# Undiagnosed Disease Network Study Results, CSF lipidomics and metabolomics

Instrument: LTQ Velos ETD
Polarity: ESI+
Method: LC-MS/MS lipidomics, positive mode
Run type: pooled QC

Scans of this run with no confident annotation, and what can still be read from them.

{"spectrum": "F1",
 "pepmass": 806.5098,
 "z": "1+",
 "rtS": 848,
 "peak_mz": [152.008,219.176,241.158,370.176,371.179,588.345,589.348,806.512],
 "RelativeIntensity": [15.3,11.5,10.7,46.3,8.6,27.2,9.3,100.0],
 "label": ["C3H3N3NaO3+","C15H23O+","","","","","","C48H69N3NaO6+ precursor"]}
-> [M+Na]+ of C48H69N3O6; a weak lead is CC(C)Cc1cc(Cn2c(=O)n(Cc3cc(CC(C)C)c(O)c(C(C)(C)C)c3)c(=O)n(Cc3cc(CC(C)C)c(O)c(C(C)(C)C)c3)c2=O)cc(C(C)(C)C)c1O or something close to it. Class: Benzene and substituted derivatives. Confidence 0.50.
Candidates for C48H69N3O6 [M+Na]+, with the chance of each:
  0.30 Irganox 3114, CC(C)(C)c1cc(Cn2c(=O)n(Cc3cc(C(C)(C)C)c(O)c(C(C)(C)C)c3)c(=O)n(Cc3cc(C(C)(C)C)c(O)c(C(C)(C)C)c3)c2=O)cc(C(C)(C)C)c1O
  0.03 CC(C)Cc1cc(Cn2c(=O)n(Cc3cc(CC(C)C)c(O)c(C(C)(C)C)c3)c(=O)n(Cc3cc(CC(C)C)c(O)c(C(C)(C)C)c3)c2=O)cc(C(C)(C)C)c1O
  0.67 not listed

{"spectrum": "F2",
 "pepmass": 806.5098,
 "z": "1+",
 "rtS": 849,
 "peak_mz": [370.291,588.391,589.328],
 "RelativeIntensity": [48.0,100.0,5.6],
 "label": ["","C35H53N2NaO4+•",""]}
-> Likely formula C48H69N3O6 ([M+Na]+, ion C48H69N3NaO6+). A better scan would help confirm this. Confidence 0.75.
Candidates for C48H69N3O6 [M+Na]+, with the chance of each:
  0.30 Irganox 3114, CC(C)(C)c1cc(Cn2c(=O)n(Cc3cc(C(C)(C)C)c(O)c(C(C)(C)C)c3)c(=O)n(Cc3cc(C(C)(C)C)c(O)c(C(C)(C)C)c3)c2=O)cc(C(C)(C)C)c1O
  0.70 not listed

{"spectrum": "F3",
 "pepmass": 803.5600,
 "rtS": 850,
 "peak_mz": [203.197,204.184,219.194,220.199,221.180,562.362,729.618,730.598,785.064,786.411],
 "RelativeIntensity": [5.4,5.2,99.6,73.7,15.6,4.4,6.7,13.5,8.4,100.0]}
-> Best ion formula, uncertain: C48H73N4O6+. What was isolated is the M+2 isotope of that ion.

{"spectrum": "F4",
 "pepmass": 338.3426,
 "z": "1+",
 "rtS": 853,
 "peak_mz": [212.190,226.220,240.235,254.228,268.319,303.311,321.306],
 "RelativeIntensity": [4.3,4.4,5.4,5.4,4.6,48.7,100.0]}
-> Best ion formula, uncertain: C22H44NO+. A better scan would help confirm this. Some main peaks are unassigned, so the spectrum may be mixed.

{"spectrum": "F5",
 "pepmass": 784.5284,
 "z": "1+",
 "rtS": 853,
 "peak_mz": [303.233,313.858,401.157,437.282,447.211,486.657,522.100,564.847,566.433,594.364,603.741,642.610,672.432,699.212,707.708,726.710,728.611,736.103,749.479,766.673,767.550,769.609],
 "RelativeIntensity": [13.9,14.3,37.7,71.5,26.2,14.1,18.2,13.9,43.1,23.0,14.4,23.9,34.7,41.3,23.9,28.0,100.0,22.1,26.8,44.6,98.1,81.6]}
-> Best ion formula, uncertain: C48H70N3O6+. This ion alone may not settle the call.

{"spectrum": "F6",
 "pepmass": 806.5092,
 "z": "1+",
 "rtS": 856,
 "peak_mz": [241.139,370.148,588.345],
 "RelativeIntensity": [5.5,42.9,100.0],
 "label": ["","C27H18N2+•",""]}
-> Likely formula C48H69N3O6 ([M+Na]+, ion C48H69N3NaO6+). Class: Benzene and substituted derivatives. A better scan would help confirm this. Confidence 0.75.
Candidates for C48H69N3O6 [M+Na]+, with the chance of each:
  0.30 Irganox 3114, CC(C)(C)c1cc(Cn2c(=O)n(Cc3cc(C(C)(C)C)c(O)c(C(C)(C)C)c3)c(=O)n(Cc3cc(C(C)(C)C)c(O)c(C(C)(C)C)c3)c2=O)cc(C(C)(C)C)c1O
  0.70 not listed

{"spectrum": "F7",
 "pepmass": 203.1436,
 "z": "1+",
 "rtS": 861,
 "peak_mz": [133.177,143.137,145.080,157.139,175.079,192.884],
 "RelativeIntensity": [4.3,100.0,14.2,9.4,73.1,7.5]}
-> Best ion formula, uncertain: C14H19O+. A better scan would help confirm this.

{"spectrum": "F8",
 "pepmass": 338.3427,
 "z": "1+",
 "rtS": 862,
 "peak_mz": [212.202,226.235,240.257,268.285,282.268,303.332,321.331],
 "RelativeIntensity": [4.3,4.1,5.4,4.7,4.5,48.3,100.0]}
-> Composition C22H44NO+; not identified further. A better scan would help confirm this. Some main peaks are unassigned, so the spectrum may be mixed.
